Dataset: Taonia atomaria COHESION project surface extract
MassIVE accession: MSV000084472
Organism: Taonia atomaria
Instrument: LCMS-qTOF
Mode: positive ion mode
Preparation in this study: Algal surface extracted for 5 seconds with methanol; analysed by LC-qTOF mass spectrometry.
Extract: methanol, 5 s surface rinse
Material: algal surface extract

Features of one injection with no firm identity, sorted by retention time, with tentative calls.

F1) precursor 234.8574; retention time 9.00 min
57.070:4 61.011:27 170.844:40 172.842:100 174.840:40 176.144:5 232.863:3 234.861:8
Likely inorganic or metal-containing ion.

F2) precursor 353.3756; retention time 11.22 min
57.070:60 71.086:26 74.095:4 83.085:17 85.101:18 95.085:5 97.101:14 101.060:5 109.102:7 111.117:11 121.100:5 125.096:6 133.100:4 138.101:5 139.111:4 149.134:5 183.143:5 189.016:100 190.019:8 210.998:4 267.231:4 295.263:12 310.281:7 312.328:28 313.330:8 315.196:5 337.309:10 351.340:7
Fragments with one fitting formula: 125.096 C8H13O+, 111.117 C8H15+, 109.102 C8H13+, 97.101 C7H13+, 95.085 C7H11+, 85.101 C6H13+, 83.085 C6H11+, 71.086 C5H11+, 57.070 C4H9+. Formula: undetermined. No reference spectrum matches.

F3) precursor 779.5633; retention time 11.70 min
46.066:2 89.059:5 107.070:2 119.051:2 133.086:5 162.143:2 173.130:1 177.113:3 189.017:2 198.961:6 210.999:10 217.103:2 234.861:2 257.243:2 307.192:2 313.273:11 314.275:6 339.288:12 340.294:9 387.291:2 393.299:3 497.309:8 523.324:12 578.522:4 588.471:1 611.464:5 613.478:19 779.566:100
Fragments with one fitting formula: 133.086 C6H13O3+, 107.070 C4H11O3+, 89.059 C4H9O2+, 46.066 C2H8N+. Often a marker: 133.086 (polyethylene glycol unit), 89.059 (polyethylene glycol unit); isomers are possible. Formula: undetermined. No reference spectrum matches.

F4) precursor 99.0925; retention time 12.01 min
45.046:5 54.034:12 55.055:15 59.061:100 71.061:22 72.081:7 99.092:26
Likely formula C5H10N2 ([M+H]+, ion C5H11N2+).
Annotated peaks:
99.092 C5H11N2+ (precursor)
72.081 C4H10N+ (HCN lost)
71.061 C3H7N2+ (C2H4 lost)
59.061 C2H7N2+ (C3H4 lost)
55.055 C4H7+ (CH4N2 lost)
54.034 C3H4N+ (C2H7N lost)

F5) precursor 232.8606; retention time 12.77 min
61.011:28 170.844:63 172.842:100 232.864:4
Likely inorganic or metal-containing ion.

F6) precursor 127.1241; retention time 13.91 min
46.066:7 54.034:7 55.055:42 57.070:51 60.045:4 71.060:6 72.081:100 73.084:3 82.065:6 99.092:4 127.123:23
Fragments with one fitting formula: 82.065 C5H8N+, 72.081 C4H10N+, 71.060 C3H7N2+, 57.070 C4H9+, 55.055 C4H7+, 54.034 C3H4N+, 46.066 C2H8N+. Formula: undetermined. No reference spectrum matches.
